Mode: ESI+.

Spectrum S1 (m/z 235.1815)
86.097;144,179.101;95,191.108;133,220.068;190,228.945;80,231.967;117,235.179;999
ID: Composition C14H23N2O+; not identified further. This scan alone may not settle the call. RT 47 s.

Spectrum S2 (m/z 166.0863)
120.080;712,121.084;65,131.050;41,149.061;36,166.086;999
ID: Best ion formula, uncertain: C9H12NO2+. This scan alone may not settle the call. RT 53 s.
Fragment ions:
- 120.080 C8H10N+ (loss of CH2O2)
- 166.086 C9H12NO2+ (precursor)
Possible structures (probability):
- Cinnamic acid, O=C(O)C=Cc1ccccc1 as [M+NH4]+, p=0.22
- Phenylalanine, NC(Cc1ccccc1)C(=O)O as [M+H]+, p=0.04
- not listed, p=0.74

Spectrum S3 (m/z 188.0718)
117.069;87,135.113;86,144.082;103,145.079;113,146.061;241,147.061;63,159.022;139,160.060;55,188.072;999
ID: Best ion formula, uncertain: C11H10NO2+. RT 100 s.

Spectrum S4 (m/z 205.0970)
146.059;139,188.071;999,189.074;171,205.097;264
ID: [M+H]+ of C11H12N2O2, probably Tryptophan, NC(Cc1c[nH]c2ccccc12)C(=O)O. RT 107 s.
Fragment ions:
- 146.059 C9H8NO+ (loss of C2H5NO)
- 188.071 C11H10NO2+ (loss of NH3)
- 205.097 C11H13N2O2+ (precursor)
Possible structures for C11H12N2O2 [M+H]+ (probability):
- Tryptophan, NC(Cc1c[nH]c2ccccc12)C(=O)O, p=0.82
- not listed, p=0.18

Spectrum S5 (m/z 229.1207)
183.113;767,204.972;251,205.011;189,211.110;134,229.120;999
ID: Best ion formula, uncertain: C13H18NaO2+. This scan alone may not settle the call. RT 110 s.
Fragment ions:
- 211.110 C13H16NaO+ (loss of H2O)
- 229.120 C13H18NaO2+ (precursor)
Possible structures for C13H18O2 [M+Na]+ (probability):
- Setogepram, CCCCCc1cccc(CC(=O)O)c1, p=0.24
- not listed, p=0.76

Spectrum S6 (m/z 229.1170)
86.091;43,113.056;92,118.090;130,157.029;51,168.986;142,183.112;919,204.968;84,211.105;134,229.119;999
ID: C10H17N2O4+; most likely C10H16N2O4 as [M+H]+. No structure assigned. This scan alone may not settle the call. RT 111 s.
Fragment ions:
- 183.112 C9H15N2O2+ (loss of CH2O2)
- 229.119 C10H17N2O4+ (precursor)
Possible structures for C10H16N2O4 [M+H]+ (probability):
- Pyroglutamylvaline, CC(C)C(NC(=O)C1CCC(=O)N1)C(=O)O, p=0.28
- 3-(3,6-dioxo-5-propan-2-ylpiperazin-2-yl)propanoic acid, CC(C)C1NC(=O)C(CCC(=O)O)NC1=O, p=0.10
- not listed, p=0.62

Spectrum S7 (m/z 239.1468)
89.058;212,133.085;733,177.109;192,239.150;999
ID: [M+H]+ of C10H22O6, probably pentaethylene glycol, OCCOCCOCCOCCOCCO. This scan alone may not settle the call. RT 126 s.
Fragment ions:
- 133.085 C6H13O3+ (piece *CCOCCOCCO)
- 239.150 C10H23O6+ (precursor)
Possible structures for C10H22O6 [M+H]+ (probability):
- pentaethylene glycol, OCCOCCOCCOCCOCCO, p=0.83
- not listed, p=0.17

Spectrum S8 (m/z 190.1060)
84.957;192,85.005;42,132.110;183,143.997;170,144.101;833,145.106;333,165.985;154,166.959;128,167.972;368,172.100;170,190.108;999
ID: Composition C8H16NO4+; not identified further. This scan alone may not settle the call. RT 134 s.

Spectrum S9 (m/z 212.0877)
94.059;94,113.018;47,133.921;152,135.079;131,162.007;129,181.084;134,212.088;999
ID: Best ion formula, uncertain: C8H15NNaO4+. Another ion of the same compound would help confirm this. RT 135 s.

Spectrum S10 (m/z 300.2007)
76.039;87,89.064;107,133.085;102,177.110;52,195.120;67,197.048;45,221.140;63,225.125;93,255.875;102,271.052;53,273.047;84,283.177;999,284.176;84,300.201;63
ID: Best ion formula, uncertain: C12H30NO7+. Another ion of the same compound would help confirm this. RT 139 s.

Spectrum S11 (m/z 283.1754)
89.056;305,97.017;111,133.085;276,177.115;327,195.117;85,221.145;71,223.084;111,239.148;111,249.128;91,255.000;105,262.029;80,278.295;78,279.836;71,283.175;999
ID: Composition C12H27O7+; not identified further. RT 140 s.

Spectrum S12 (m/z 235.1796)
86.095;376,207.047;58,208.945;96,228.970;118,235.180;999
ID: Composition C14H23N2O+; not identified further. This scan alone may not settle the call. RT 140 s.

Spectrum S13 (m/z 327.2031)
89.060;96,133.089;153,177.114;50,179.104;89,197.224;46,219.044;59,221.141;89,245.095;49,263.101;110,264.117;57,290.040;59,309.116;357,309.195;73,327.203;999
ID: Composition C14H31O8+; not identified further. This scan alone may not settle the call. RT 149 s.

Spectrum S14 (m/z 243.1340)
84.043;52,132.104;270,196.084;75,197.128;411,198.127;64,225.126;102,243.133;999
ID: C11H19N2O4+; most likely C11H18N2O4 as [M+H]+. No structure assigned. RT 153 s.
Fragment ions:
- 84.043 C4H6NO+
- 196.084 C9H12N2O3+•
- 197.128 C10H17N2O2+ (loss of CH2O2)
- 243.133 C11H19N2O4+ (precursor)
Possible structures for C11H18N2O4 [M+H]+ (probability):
- Pyroglutamylleucine, CC(C)CC(NC(=O)C1CCC(=O)N1)C(=O)O, p=0.43
- PyroglutamylIsoleucine, CCC(C)C(NC(=O)C1CCC(=O)N1)C(=O)O, p=0.09
- not listed, p=0.48

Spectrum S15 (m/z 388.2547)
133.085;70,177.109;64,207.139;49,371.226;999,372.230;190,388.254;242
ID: [M+NH4]+ of C16H34O9, probably Octaethylene glycol, OCCOCCOCCOCCOCCOCCOCCOCCO. This scan alone may not settle the call. RT 157 s.
Fragment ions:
- 133.085 C6H13O3+ (piece *CCOCCOCCO)
- 207.139 C13H19O2+
- 371.226 C16H35O9+ (loss of NH3)
- 388.254 C16H38NO9+ (precursor)
Possible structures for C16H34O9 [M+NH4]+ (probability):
- Octaethylene glycol, OCCOCCOCCOCCOCCOCCOCCOCCO, p=0.85
- not listed, p=0.15

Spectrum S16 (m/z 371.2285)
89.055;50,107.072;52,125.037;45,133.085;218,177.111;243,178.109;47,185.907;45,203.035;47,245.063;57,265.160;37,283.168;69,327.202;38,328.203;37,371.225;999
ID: Best ion formula, uncertain: C16H35O9+. RT 157 s.

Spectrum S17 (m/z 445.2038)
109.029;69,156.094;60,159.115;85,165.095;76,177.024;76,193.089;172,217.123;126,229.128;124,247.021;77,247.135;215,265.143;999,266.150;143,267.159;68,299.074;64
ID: C21H33O10+; most likely C21H32O10 as [M+H]+. No structure assigned. This scan alone may not settle the call. RT 162 s.
Fragment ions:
- 109.029 C6H5O2+
- 217.123 C14H17O2+
- 247.135 C15H19O3+
- 265.143 C15H21O4+
- 266.150 C15H22O4+•
- 267.159 C15H23O4+
- 299.074 C13H15O8+
Possible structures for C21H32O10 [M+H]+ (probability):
- dihydrophaseic acid 4-O-glucoside, CC(C=CC1(O)C2(C)COC1(C)CC(OC1OC(CO)C(O)C(O)C1O)C2)=CC(=O)O, p=0.29
- not listed, p=0.71

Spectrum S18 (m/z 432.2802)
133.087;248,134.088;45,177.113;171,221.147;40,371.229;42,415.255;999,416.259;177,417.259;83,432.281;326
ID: Best ion formula, uncertain: C18H42NO10+. Another ion of the same compound would help confirm this. RT 163 s.
Fragment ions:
- 133.087 C6H13O3+
- 177.113 C8H17O4+
- 371.229 C16H35O9+ (loss of C2H7NO)
- 415.255 C18H39O10+ (loss of NH3)
- 432.281 C18H42NO10+ (precursor)

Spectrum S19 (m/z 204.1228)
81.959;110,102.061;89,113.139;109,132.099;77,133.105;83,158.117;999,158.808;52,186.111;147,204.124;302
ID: Composition C9H18NO4+; not identified further. Likely class: Carboxylic acids and derivatives. This scan alone may not settle the call. RT 165 s.
Fragment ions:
- 158.117 C8H16NO2+ (loss of CH2O2)
- 204.124 C9H18NO4+ (precursor)

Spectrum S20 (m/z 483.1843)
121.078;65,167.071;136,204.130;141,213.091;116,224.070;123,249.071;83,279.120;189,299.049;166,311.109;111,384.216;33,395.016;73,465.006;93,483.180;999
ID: C21H32NaO11+; most likely C21H32O11 as [M+Na]+. No structure assigned. Another ion of the same compound would help confirm this. RT 165 s.
Fragment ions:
- 167.071 C9H11O3+
- 213.091 C14H13O2+
- 279.120 C13H20NaO5+
- 311.109 C13H20NaO7+
- 483.180 C21H32NaO11+ (precursor)

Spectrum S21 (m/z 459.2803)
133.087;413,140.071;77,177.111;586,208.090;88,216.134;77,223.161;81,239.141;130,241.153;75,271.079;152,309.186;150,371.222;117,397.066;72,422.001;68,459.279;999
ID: [M+H]+ of C20H42O11, probably decaethylene glycol, OCCOCCOCCOCCOCCOCCOCCOCCOCCOCCO. Likely class: Organooxygen compounds. RT 169 s.
Fragment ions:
- 133.087 C6H13O3+ (piece *CCOCCOCCO)
- 177.111 C8H17O4+ (piece *CCOCCOCCOCCO)
- 239.141 C17H19O+
- 459.279 C20H43O11+ (precursor)
Possible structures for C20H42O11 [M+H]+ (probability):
- decaethylene glycol, OCCOCCOCCOCCOCCOCCOCCOCCOCCOCCO, p=0.76
- not listed, p=0.24

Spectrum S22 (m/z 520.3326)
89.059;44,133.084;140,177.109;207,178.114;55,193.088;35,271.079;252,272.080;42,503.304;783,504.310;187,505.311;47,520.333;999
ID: [M+NH4]+ of C22H46O12; a weak lead is undecaethylene glycol, OCCOCCOCCOCCOCCOCCOCCOCCOCCOCCOCCO or something close to it. This scan alone may not settle the call. RT 175 s.
Fragment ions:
- 89.059 C4H9O2+
- 271.079 C12H15O7+
- 503.304 C22H47O12+ (loss of NH3)
- 520.333 C22H50NO12+ (precursor)
Possible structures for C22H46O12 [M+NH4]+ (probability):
- undecaethylene glycol, OCCOCCOCCOCCOCCOCCOCCOCCOCCOCCOCCO, p=0.30
- not listed, p=0.70

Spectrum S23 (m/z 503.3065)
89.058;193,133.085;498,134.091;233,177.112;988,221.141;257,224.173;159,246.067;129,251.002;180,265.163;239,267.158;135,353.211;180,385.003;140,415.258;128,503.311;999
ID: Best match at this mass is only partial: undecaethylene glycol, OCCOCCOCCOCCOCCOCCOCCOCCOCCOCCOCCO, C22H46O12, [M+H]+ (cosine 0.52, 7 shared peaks). RT 175 s.

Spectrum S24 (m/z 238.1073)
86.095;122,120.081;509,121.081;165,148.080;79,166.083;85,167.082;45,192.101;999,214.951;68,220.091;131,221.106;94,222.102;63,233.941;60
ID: [M+H]+ of C12H15NO4; a weak lead is N-lactoyl-phenylalanine, CC(O)C(=O)NC(Cc1ccccc1)C(=O)O or something close to it. Likely class: Carboxylic acids and derivatives. This scan alone may not settle the call. RT 178 s.
Fragment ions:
- 120.081 C8H10N+
- 192.101 C11H14NO2+ (loss of CH2O2)
Possible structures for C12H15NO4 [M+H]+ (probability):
- N-lactoyl-phenylalanine, CC(O)C(=O)NC(Cc1ccccc1)C(=O)O, p=0.17
- not listed, p=0.83

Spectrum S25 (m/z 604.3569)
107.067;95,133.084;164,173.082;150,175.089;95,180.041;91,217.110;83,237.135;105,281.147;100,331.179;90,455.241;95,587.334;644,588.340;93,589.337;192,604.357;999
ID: Best ion formula, uncertain: C26H54NO14+. This scan alone may not settle the call. RT 179 s.

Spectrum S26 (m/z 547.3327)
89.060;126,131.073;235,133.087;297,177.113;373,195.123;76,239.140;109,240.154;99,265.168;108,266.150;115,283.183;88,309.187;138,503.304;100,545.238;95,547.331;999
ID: Composition C24H51O13+; not identified further. This scan alone may not settle the call. RT 180 s.

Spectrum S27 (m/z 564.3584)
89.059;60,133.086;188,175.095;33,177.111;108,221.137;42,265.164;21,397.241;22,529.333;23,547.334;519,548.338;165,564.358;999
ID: [M+NH4]+ of C24H50O13, probably dodecaethylene glycol, OCCOCCOCCOCCOCCOCCOCCOCCOCCOCCOCCOCCO. RT 182 s.
Fragment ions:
- 89.059 C4H9O2+ (piece *CCOCCO)
- 133.086 C6H13O3+ (piece *CCOCCOCCO)
- 175.095 C8H15O4+
- 177.111 C8H17O4+ (piece *CCOCCOCCOCCO)
- 221.137 C10H21O5+ (piece *CCOCCOCCOCCOCCO)
- 265.164 C12H25O6+ (piece *CCOCCOCCOCCOCCOCCO)
- 547.334 C24H51O13+ (loss of NH3)
- 564.358 C24H54NO13+ (precursor)
Possible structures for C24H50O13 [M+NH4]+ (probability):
- dodecaethylene glycol, OCCOCCOCCOCCOCCOCCOCCOCCOCCOCCOCCOCCO, p=0.81
- not listed, p=0.19

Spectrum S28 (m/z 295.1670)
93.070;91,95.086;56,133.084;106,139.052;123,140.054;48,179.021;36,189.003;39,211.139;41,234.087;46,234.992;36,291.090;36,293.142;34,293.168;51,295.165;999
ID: Best ion formula, uncertain: C15H23N2O4+. This scan alone may not settle the call. RT 182 s.

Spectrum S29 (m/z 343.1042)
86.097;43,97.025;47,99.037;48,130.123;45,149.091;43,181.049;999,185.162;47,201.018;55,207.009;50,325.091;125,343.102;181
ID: Composition C15H19O9+; not identified further. This scan alone may not settle the call. RT 183 s.
Fragment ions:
- 181.049 C9H9O4+
- 325.091 C15H17O8+ (loss of H2O)
- 343.102 C15H19O9+ (precursor)
Possible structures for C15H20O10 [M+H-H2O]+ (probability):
- COc1cc(C(=O)OCC2OC(O)C(O)C(O)C2O)cc(OC)c1O, p=0.25
- Benzoic acid + 1O, 2MeO, O-Hex, COc1cc(C(=O)OC2OC(CO)C(O)C(O)C2O)cc(OC)c1O, p=0.05
- not listed, p=0.70

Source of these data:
Organism or sample type: Homo sapiens
Acquired on: maXis
Preparation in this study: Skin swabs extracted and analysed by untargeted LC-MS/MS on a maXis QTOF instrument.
Clinical group: psoriasis
Material: skin swab
Dataset: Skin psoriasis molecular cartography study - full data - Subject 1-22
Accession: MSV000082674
